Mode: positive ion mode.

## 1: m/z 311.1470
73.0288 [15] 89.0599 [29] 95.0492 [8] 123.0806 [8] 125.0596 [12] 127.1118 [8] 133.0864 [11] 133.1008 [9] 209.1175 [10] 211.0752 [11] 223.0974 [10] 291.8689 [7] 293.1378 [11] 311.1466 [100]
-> Best ion formula, uncertain: C14H24NaO6+. Another ion of the same compound would help confirm this. It comes off at 2.3 min.
Peaks:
- 73.0288 C3H5O2+
- 89.0599 C4H9O2+
- 95.0492 C6H7O+
- 123.0806 C8H11O+
- 125.0596 C7H9O2+
- 127.1118 C8H15O+
- 133.0864 C6H13O3+
- 133.1008 C10H13+
- 209.1175 C12H17O3+
- 223.0974 C12H15O4+ loss of C2H9NaO2
- 311.1466 C14H24NaO6+ precursor

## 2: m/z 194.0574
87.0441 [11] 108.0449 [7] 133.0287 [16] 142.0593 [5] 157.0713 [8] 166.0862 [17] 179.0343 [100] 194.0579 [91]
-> Fragments with one fitting formula: 108.0449 C6H6NO+, 87.0441 C4H7O2+. Formula candidates: C6H13NO4P+ (69% of fragment height). It comes off at 2.1 min.

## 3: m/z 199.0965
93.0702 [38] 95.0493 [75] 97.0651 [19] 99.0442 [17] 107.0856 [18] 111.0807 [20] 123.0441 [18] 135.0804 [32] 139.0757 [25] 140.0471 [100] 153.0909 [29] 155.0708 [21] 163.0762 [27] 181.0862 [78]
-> C10H15O4+; most likely C10H14O4 as [M+H]+. No structure assigned. This scan alone may not settle the call. It comes off at 2.3 min.
Peaks:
- 93.0702 C7H9+
- 95.0493 C6H7O+
- 97.0651 C6H9O+
- 99.0442 C5H7O2+
- 107.0856 C8H11+ loss of C2H4O4
- 111.0807 C7H11O+ loss of C3H4O3
- 123.0441 C7H7O2+ loss of C3H8O2
- 135.0804 C9H11O+ loss of CH2O2 + H2O
- 139.0757 C8H11O2+ loss of C2H4O2
- 140.0471 C7H8O3+•
- 153.0909 C9H13O2+ loss of CH2O2
- 155.0708 C8H11O3+ loss of C2H4O
- 163.0762 C10H11O2+ loss of 2 H2O
- 181.0862 C10H13O3+ loss of H2O

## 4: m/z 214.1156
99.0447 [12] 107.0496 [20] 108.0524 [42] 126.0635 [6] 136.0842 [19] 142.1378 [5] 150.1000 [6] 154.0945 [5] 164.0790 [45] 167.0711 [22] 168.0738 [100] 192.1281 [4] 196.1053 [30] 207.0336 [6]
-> Composition C11H17O4+; not identified further. The selected precursor is its M+1 isotope peak. It comes off at 2.1 min.

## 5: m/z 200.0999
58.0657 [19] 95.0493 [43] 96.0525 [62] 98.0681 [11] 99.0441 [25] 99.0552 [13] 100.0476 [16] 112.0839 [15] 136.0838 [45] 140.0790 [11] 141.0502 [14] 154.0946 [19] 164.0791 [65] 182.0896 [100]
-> Composition C10H15O4+; not identified further. The selected precursor is its M+1 isotope peak. It comes off at 2.0 min.

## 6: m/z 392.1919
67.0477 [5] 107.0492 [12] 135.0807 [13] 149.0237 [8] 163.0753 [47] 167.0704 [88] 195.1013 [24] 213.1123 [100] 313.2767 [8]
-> Tentatively Dihydrosyringin, COc1cc(CCCO)cc(OC)c1OC1OC(CO)C(O)C(O)C1O or a related isomer (C17H26O9, [M+NH4]+). Likely class: Organooxygen compounds. It comes off at 2.0 min.
Peaks:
- 107.0492 C7H7O+
- 135.0807 C9H11O+
- 149.0237 C8H5O3+
- 163.0753 C10H11O2+
- 167.0704 C9H11O3+
- 195.1013 C11H15O3+
- 213.1123 C11H17O4+
Structure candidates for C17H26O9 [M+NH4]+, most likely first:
- Dihydrosyringin, COc1cc(CCCO)cc(OC)c1OC1OC(CO)C(O)C(O)C1O, p=0.60
- not listed, p=0.40

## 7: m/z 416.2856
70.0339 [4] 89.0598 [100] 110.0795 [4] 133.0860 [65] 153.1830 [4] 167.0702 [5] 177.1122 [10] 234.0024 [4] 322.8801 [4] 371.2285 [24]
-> C18H42NO9+; most likely C18H38O9 as [M+NH4]+. No structure assigned. Likely class: Organooxygen compounds. It comes off at 2.3 min.
Peaks:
- 89.0598 C4H9O2+
- 133.0860 C6H13O3+
- 167.0702 C9H11O3+
- 177.1122 C8H17O4+
- 371.2285 C16H35O9+ loss of C2H7N
Structure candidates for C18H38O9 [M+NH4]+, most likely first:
- 3,6,9,12,15,18,21,24-octaoxahexacosan-1-ol, CCOCCOCCOCCOCCOCCOCCOCCOCCO, p=0.41
- not listed, p=0.59

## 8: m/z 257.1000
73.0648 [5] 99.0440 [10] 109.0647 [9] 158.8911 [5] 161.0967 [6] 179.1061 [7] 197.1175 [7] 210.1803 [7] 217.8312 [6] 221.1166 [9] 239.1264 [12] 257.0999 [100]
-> Composition C10H18NaO6+; not identified further. Another ion of the same compound would help confirm this. It comes off at 2.0 min.

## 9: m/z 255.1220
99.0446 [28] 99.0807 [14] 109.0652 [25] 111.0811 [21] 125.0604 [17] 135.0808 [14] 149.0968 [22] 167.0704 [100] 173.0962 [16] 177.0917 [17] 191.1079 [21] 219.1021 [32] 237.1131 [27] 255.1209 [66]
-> Neutral losses: 2 H2O to 219.1021, C6H10O4 to 109.0652. Fragments with one fitting formula: 167.0704 C9H11O3+, 135.0808 C9H11O+, 111.0811 C7H11O+, 109.0652 C7H9O+, 99.0807 C6H11O+, 99.0446 C5H7O2+. It comes off at 2.2 min.

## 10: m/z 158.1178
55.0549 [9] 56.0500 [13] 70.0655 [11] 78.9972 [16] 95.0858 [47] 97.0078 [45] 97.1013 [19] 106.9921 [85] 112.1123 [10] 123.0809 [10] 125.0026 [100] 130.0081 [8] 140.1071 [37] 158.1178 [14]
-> Composition C8H16NO2+; not identified further. Some main peaks are unassigned, so the spectrum may be mixed. It comes off at 1.9 min.

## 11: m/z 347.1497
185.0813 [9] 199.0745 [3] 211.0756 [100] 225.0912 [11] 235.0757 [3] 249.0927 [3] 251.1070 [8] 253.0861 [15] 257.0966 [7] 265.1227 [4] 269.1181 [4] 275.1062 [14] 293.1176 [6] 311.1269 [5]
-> Tentatively Oc1ccc2cc1-c1cc(ccc1O)CC(O)C(O)CC(O)C(O)C2 or a related isomer (C19H22O6, [M+H]+). It comes off at 2.2 min.
Peaks:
- 185.0813 C9H13O4+
- 211.0756 C14H11O2+
- 225.0912 C15H13O2+
- 251.1070 C17H15O2+ loss of C2H8O4
- 253.0861 C16H13O3+ loss of C3H10O3
- 257.0966 C19H13O+ loss of H10O5
- 275.1062 C19H15O2+ loss of H8O4
- 293.1176 C19H17O3+ loss of 3 H2O
Structure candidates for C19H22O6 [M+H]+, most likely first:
- Oc1ccc2cc1-c1cc(ccc1O)CC(O)C(O)CC(O)C(O)C2, p=0.35
- Oc1ccc2cc1-c1cc(ccc1O)CC(O)C(O)C(O)CC(O)C2, p=0.11
- not listed, p=0.54

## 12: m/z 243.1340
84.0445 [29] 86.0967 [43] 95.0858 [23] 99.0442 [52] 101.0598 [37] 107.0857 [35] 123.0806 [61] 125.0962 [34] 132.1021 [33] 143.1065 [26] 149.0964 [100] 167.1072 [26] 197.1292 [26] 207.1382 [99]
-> C11H19N2O4+; most likely C11H18N2O4 as [M+H]+. No structure assigned. It comes off at 2.2 min.
Peaks:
- 84.0445 C4H6NO+
- 86.0967 C5H12N+
- 95.0858 C7H11+
- 99.0442 C5H7O2+
- 101.0598 C5H9O2+
- 107.0857 C8H11+
- 123.0806 C8H11O+
- 125.0962 C8H13O+
- 132.1021 C6H14NO2+
- 143.1065 C8H15O2+
- 149.0964 C10H13O+ loss of CH6N2O3
- 167.1072 C10H15O2+ loss of CH4N2O2
- 197.1292 C10H17N2O2+ loss of CH2O2

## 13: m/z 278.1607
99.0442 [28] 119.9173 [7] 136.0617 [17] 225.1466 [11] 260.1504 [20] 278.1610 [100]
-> Best ion formula, uncertain: C12H24NO6+. This scan alone may not settle the call. It comes off at 2.2 min.
Peaks:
- 99.0442 C5H7O2+
- 260.1504 C12H22NO5+ loss of H2O
- 278.1610 C12H24NO6+ precursor

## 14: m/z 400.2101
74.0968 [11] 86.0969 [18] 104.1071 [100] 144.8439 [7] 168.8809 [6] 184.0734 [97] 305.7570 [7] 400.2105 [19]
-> A weak lead: LPC 8:0;O, C16H34NO8P, [M+H]+. It comes off at 2.1 min.
Peaks:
- 74.0968 C4H12N+
- 86.0969 C5H12N+
- 104.1071 C5H14NO+
- 184.0734 C5H15NO4P+
- 400.2105 C16H35NO8P+ precursor

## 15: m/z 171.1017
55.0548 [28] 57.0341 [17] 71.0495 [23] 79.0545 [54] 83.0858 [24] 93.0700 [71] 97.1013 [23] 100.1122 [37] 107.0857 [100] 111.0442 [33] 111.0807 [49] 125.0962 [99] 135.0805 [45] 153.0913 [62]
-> C9H15O3+; most likely C9H14O3 as [M+H]+. No structure assigned. It comes off at 2.2 min.
Peaks:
- 55.0548 C4H7+
- 57.0341 C3H5O+
- 71.0495 C4H7O+
- 79.0545 C6H7+ loss of C3H8O3
- 83.0858 C6H11+ loss of C3H4O3
- 93.0700 C7H9+ loss of C2H6O3
- 97.1013 C7H13+ loss of C2H2O3
- 107.0857 C8H11+ loss of CH2O2 + H2O
- 111.0442 C6H7O2+ loss of C3H8O
- 111.0807 C7H11O+ loss of C2H4O2
- 125.0962 C8H13O+ loss of CH2O2
- 135.0805 C9H11O+ loss of 2 H2O
- 153.0913 C9H13O2+ loss of H2O

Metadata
Organism: Homo sapiens
MS platform: Q Exactive
Material: skin swab
Data set: Pharm vs Control Skin study
Accession: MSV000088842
